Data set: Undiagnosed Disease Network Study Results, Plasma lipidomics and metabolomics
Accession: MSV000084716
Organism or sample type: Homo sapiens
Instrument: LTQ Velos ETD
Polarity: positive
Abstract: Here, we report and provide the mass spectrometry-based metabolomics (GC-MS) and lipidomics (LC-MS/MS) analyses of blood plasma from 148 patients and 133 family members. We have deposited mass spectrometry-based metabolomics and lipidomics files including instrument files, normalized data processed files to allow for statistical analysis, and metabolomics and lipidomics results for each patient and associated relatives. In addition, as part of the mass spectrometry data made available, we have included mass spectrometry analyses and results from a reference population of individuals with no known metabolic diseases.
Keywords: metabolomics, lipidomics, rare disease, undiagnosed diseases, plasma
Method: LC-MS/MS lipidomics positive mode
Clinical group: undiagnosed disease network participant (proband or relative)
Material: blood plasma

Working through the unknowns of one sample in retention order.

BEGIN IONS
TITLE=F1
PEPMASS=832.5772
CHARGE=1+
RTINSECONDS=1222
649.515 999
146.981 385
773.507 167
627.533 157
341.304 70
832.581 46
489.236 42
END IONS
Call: Precursor loses C3H9N to 773.507. Tentatively the lipid PC 38:4 (C46H84NO8P, [M+Na]+). (p = 0.50)

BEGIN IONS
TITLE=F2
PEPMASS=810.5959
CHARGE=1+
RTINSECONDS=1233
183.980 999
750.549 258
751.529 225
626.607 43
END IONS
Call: Tentatively the lipid PC 38:4 (C46H84NO8P, [M+H]+). (p = 0.68)

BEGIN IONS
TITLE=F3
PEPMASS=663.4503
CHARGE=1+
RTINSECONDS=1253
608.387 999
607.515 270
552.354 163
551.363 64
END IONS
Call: The ion is C42H64O4P+. This scan alone may not settle the call. Much of the strong signal is not assigned to this ion.

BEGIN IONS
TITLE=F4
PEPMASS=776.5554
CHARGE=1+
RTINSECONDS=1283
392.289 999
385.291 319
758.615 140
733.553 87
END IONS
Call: Best ion formula, uncertain: C45H79NO7P+.

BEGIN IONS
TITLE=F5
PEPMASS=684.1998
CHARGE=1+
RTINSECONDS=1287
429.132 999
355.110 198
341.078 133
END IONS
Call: Reads as siloxane background ion. This scan alone may not settle the call. (p = 0.93)

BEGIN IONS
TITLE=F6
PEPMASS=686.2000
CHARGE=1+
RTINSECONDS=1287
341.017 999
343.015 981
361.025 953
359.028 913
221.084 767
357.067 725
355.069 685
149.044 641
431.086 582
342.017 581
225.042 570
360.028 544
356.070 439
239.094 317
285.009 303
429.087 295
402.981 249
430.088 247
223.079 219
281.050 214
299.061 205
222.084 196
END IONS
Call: By mass alone: 149.044 C5H9O5+. No formula scored well. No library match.

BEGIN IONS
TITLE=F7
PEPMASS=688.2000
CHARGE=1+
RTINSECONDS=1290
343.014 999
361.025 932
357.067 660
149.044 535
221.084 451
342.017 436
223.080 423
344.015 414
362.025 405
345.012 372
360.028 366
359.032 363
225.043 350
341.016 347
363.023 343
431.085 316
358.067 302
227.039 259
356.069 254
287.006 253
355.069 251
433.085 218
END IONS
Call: By mass alone: 149.044 C5H9O5+. No formula scored well. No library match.

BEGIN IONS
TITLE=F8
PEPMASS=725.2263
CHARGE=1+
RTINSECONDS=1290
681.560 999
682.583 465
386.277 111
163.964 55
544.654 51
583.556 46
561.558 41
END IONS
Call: Best ion formula, uncertain: C33H41O18+. This scan alone may not settle the call. Much of the strong signal is not assigned to this ion.

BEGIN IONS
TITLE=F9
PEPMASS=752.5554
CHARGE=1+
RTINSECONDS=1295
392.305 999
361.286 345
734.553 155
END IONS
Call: Best ion formula, uncertain: C43H79NO7P+. (p = 0.72)

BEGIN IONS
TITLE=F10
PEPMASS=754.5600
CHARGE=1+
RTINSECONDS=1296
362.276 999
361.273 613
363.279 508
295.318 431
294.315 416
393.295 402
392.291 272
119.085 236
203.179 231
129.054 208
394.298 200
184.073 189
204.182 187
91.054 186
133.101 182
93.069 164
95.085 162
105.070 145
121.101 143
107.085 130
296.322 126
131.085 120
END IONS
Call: By mass alone: 133.101 C10H13+, 129.054 C6H9O3+, 119.085 C9H11+, 93.069 C7H9+, 91.054 C7H7+. No formula scored well. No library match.

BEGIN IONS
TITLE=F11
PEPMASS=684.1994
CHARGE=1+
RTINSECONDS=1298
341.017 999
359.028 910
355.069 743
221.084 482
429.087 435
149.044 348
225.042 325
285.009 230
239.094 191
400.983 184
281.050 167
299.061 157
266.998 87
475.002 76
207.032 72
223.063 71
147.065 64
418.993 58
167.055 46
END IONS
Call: By mass alone: 149.044 C5H9O5+, 147.065 C6H11O4+. No formula scored well. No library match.

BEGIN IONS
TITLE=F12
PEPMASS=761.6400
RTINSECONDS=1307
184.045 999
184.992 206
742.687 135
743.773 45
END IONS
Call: Best ion formula, uncertain: C43H88N2O6P+. What was isolated is the M+2 isotope of that ion.

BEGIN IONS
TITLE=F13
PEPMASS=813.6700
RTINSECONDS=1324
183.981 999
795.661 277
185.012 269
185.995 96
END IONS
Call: Precursor loses H2O to 795.661. Best ion formula, uncertain: C47H92N2O6P+. What was isolated is the M+2 isotope of that ion.

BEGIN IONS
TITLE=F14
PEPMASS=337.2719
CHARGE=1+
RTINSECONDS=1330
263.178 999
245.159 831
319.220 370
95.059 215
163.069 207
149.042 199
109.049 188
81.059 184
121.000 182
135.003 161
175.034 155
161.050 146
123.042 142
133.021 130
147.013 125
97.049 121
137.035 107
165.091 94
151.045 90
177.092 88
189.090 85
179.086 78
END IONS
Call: The ion is C21H37O3+. This scan alone may not settle the call. Much of the strong signal is not assigned to this ion.

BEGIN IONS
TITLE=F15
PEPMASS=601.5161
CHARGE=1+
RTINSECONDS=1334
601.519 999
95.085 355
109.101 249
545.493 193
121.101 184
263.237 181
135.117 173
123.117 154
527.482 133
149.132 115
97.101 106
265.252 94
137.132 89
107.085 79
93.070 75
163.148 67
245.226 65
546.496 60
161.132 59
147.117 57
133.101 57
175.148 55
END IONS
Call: Best ion formula, uncertain: C39H69O4+. (p = 0.85)

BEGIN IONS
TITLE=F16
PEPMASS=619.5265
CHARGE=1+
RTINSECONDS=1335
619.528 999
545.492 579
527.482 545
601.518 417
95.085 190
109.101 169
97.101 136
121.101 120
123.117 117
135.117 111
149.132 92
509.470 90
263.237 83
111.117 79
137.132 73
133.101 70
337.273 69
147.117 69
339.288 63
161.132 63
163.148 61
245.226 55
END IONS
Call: Precursor loses H2O to 601.518. C39H71O5+; most likely C39H70O5 as [M+H]+. No structure assigned. (p = 0.85)

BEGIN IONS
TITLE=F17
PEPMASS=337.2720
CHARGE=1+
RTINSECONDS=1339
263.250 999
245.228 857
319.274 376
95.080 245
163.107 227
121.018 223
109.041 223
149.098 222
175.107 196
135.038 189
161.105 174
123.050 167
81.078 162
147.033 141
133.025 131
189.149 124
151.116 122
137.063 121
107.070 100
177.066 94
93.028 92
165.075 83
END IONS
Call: Best ion formula, uncertain: C21H37O3+. Much of the strong signal is not assigned to this ion.

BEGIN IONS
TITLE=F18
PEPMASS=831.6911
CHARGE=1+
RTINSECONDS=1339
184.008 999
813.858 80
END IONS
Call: Best ion formula, uncertain: C47H96N2O7P+. This scan alone may not settle the call.

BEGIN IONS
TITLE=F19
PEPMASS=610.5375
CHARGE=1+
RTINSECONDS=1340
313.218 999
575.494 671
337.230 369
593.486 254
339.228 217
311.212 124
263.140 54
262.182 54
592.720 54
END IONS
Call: Best ion formula, uncertain: C37H72NO5+.

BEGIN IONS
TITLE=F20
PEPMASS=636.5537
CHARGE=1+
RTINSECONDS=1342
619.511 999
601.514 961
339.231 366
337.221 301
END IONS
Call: The ion is C39H74NO5+. This scan alone may not settle the call.

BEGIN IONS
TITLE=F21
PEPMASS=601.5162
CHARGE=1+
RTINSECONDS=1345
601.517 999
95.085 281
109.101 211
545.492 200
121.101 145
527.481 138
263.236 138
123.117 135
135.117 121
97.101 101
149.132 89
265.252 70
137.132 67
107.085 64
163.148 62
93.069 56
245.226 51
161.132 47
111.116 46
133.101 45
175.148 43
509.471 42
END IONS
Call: Best ion formula, uncertain: C39H69O4+. (p = 0.85)

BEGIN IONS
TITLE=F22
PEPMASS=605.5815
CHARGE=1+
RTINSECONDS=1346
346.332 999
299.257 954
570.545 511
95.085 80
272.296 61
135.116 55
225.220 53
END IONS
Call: Precursor loses H2O + NH3 to 570.545. By mass alone: 135.116 C10H15+, 95.085 C7H11+. No formula scored well. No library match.
